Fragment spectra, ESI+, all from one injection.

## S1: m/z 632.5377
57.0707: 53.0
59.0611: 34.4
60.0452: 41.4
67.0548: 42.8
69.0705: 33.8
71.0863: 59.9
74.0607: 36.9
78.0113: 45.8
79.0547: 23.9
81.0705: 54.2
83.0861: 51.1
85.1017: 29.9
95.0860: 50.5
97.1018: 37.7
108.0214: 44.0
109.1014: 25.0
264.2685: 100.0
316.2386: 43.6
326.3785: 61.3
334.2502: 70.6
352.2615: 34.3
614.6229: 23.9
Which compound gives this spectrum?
Small ions: 109.1014 C8H13+, 97.1018 C7H13+, 95.0860 C7H11+, 85.1017 C6H13+, 83.0861 C6H11+, 81.0705 C6H9+, 79.0547 C6H7+, 74.0607 C3H8NO+, 69.0705 C5H9+, 67.0548 C5H7+, 59.0611 C2H7N2+. No confident formula. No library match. Elutes at 17.4 min.

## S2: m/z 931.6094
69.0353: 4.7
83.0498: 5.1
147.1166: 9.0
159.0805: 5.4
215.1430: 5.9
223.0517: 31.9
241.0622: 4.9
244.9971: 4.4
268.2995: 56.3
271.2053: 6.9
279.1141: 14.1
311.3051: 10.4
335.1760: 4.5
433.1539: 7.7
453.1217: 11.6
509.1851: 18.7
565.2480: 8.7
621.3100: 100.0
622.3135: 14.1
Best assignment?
Small ions: 159.0805 C11H11O+, 83.0498 C5H7O+. No confident formula. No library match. Elutes at 7.0 min.

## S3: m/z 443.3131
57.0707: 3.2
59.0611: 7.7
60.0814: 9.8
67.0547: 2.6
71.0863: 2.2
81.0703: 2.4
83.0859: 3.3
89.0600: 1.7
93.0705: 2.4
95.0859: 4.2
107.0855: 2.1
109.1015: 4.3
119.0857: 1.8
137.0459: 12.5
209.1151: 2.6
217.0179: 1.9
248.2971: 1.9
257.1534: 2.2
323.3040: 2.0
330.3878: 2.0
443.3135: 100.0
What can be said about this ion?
The ion is C26H44NaO4+. Another ion of the same compound would help confirm this. Elutes at 4.8 min.

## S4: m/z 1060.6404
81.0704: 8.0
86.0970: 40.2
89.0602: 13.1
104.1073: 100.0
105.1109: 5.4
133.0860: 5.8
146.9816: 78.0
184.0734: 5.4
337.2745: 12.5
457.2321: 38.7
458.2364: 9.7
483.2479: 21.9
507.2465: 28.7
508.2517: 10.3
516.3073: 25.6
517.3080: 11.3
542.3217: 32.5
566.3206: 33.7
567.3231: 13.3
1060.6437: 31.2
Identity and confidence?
Small ions: 133.0860 C6H13O3+, 104.1073 C5H14NO+, 89.0602 C4H9O2+, 86.0970 C5H12N+, 81.0704 C6H9+. Commonly read as 104.1073 (choline), though other structures fit. No confident formula. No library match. Elutes at 3.1 min.

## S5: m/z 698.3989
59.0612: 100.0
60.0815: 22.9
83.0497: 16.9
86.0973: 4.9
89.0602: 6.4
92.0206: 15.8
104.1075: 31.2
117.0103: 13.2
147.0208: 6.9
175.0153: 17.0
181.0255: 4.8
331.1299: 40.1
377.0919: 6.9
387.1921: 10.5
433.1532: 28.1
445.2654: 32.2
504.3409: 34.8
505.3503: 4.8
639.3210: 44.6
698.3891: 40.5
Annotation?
Small ions: 104.1075 C5H14NO+, 89.0602 C4H9O2+, 83.0497 C5H7O+, 60.0815 C3H10N+. Commonly read as 104.1075 (choline), though other structures fit. No confident formula. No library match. Elutes at 4.4 min.

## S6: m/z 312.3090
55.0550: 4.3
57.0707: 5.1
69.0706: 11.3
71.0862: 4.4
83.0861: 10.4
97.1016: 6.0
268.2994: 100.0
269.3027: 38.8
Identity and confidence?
Ion formula probably C19H39N2O+. The selected precursor is its M+1 isotope peak. Elutes at 8.6 min.

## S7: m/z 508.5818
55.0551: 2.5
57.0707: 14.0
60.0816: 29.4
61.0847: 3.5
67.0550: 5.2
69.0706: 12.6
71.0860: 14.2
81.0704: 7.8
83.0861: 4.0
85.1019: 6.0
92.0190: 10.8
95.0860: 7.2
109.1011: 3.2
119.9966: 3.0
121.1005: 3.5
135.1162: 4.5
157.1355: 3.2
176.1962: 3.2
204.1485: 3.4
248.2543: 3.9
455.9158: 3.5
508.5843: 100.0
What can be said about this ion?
Ion formula probably C35H74N+. Confidence 0.76. Elutes at 16.3 min.
Peak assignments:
55.0551 C4H7+
57.0707 C4H9+
60.0816 C3H10N+
69.0706 C5H9+
71.0860 C5H11+
83.0861 C6H11+
85.1019 C6H13+
508.5843 C35H74N+ (precursor)

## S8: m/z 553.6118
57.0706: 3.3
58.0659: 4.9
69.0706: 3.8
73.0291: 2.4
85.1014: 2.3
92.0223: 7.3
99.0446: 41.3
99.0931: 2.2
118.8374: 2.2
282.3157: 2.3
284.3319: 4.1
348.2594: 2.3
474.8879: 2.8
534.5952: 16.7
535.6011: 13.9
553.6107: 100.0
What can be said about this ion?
Ion formula probably C37H78NO+. The selected precursor is its M+1 isotope peak. Elutes at 13.3 min.

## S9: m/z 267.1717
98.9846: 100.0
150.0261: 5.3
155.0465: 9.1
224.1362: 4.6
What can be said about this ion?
[M+H]+ of C12H27O4P, probably Tributyl phosphate, CCCCOP(=O)(OCCCC)OCCCC. Likely class: Organic phosphoric acids and derivatives. Confidence 0.90. Elutes at 2.9 min.
Peak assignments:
98.9846 H4O4P+
155.0465 C4H12O4P+
Chance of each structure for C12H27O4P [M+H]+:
Tributyl phosphate, CCCCOP(=O)(OCCCC)OCCCC: 90%
something else: 10%

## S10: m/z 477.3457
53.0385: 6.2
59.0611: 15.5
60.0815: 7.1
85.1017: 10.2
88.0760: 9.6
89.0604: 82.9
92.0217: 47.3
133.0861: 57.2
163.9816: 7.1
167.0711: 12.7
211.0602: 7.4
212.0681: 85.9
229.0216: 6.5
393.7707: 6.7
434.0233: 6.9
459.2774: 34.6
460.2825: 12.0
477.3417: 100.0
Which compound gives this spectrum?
Small ions: 167.0711 C9H11O3+, 133.0861 C6H13O3+, 89.0604 C4H9O2+, 88.0760 C4H10NO+, 85.1017 C6H13+, 60.0815 C3H10N+, 53.0385 C4H5+. Commonly read as 133.0861 (polyethylene glycol unit), 89.0604 (polyethylene glycol unit), though other structures fit. No confident formula. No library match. Elutes at 9.7 min.

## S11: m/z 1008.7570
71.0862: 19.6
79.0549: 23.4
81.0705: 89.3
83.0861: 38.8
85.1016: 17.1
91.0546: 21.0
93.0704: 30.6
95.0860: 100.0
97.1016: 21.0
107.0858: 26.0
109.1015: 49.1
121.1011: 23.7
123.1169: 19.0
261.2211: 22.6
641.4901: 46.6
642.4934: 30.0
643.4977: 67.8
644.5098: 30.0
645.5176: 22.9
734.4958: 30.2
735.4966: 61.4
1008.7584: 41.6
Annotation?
Small ions: 123.1169 C9H15+, 121.1011 C9H13+, 109.1015 C8H13+, 107.0858 C8H11+, 97.1016 C7H13+, 95.0860 C7H11+, 93.0704 C7H9+, 91.0546 C7H7+, 85.1016 C6H13+, 83.0861 C6H11+, 81.0705 C6H9+, 79.0549 C6H7+, 71.0862 C5H11+. Commonly read as 91.0546 (benzyl or tropylium), though other structures fit. No confident formula. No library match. Elutes at 17.3 min.

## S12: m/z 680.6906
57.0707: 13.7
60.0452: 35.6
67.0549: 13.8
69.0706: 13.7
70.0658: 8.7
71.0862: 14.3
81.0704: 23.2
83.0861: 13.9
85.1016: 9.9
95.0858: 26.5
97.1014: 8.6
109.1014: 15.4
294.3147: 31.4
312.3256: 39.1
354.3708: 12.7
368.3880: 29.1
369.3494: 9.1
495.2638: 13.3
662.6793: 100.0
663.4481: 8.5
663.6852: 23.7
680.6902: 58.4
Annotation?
The ion is C44H90NO3+. Elutes at 17.7 min.

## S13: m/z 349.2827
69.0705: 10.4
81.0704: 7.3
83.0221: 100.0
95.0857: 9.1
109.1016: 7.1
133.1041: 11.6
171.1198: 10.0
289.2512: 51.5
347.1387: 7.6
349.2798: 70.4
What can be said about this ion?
Small ions: 109.1016 C8H13+, 95.0857 C7H11+, 81.0704 C6H9+, 69.0705 C5H9+. No confident formula. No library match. Elutes at 5.2 min.

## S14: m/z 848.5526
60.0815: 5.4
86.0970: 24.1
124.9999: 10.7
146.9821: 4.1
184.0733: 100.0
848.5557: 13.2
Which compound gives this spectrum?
Small ions: 86.0970 C5H12N+, 60.0815 C3H10N+. No confident formula. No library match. Elutes at 12.3 min.

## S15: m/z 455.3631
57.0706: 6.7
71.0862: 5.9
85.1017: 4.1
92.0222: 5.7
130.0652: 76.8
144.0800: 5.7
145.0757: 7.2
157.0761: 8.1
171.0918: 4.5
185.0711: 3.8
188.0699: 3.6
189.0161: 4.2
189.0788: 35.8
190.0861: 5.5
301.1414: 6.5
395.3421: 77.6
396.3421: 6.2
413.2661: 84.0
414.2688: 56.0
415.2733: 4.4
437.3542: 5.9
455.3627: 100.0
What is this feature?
Small ions: 171.0918 C11H11N2+, 157.0761 C10H9N2+, 130.0652 C9H8N+, 71.0862 C5H11+. Commonly read as 130.0652 (indole methylene), though other structures fit. No confident formula. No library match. Elutes at 9.8 min.

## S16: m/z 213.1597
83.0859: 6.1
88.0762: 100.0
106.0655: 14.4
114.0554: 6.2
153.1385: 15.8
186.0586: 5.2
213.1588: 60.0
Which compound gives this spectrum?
Mass differences fit C2H4O2 to 153.1385. Formula candidates: C11H21N2O2+, score 0.74. Under C11H21N2O2+: main product ions: 153.1385 C9H17N2+, 114.0554 C5H8NO2+, 106.0655 C7H8N+, 88.0762 C4H10NO+, 83.0859 C6H11+. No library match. Elutes at 0.3 min.

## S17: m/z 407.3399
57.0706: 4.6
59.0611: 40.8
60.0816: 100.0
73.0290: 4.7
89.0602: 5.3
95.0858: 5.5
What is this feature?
Small ions: 95.0858 C7H11+, 89.0602 C4H9O2+. No confident formula. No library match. Elutes at 4.3 min.

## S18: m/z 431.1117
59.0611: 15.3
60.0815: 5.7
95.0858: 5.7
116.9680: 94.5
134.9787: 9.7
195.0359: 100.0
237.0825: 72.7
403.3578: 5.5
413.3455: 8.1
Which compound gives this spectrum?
Small ions: 95.0858 C7H11+, 60.0815 C3H10N+, 59.0611 C2H7N2+. No confident formula. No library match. Elutes at 4.5 min.

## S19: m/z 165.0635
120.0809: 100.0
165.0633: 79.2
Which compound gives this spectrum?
Ion formula probably C6H10N2NaO2+. Another ion of the same compound would help confirm this. Some main peaks are unassigned, so the spectrum may be mixed. Elutes at 1.7 min.

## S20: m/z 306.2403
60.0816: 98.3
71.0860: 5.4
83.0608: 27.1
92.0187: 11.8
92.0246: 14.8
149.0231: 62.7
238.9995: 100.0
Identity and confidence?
Small ions: 92.0246 C4H2N3+, 83.0608 C4H7N2+, 71.0860 C5H11+. No confident formula. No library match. Elutes at 21.1 min.

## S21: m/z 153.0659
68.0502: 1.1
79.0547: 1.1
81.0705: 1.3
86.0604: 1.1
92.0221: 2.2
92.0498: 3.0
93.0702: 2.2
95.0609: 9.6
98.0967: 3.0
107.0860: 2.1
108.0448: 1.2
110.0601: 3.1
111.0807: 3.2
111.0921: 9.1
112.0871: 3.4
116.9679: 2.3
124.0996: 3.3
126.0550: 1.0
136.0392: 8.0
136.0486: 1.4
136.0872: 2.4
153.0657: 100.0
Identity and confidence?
Ion C7H9N2O2+, likely [M+H]+ of C7H8N2O2; structure open. Elutes at 1.7 min.

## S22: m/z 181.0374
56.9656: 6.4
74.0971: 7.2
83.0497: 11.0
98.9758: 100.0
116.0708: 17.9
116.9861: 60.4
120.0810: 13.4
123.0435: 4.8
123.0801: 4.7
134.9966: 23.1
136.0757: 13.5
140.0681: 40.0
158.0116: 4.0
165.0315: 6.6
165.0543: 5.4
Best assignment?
Mass differences fit C2H6O to 134.9966. Small ions: 116.0708 C5H10NO2+. No confident formula. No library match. Elutes at 1.8 min.

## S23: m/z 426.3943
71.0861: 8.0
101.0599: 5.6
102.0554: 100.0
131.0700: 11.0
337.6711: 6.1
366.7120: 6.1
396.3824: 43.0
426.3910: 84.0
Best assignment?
Small ions: 102.0554 C4H8NO2+, 101.0599 C5H9O2+, 71.0861 C5H11+. No confident formula. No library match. Elutes at 14.0 min.

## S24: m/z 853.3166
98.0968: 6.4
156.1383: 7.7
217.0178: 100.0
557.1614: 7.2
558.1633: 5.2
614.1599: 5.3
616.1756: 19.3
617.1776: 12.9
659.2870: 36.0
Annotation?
Small ions: 156.1383 C9H18NO+, 98.0968 C6H12N+. No confident formula. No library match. Elutes at 4.2 min.

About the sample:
Sample origin: Homo sapiens
Acquired on: Q-Exactive MS
Study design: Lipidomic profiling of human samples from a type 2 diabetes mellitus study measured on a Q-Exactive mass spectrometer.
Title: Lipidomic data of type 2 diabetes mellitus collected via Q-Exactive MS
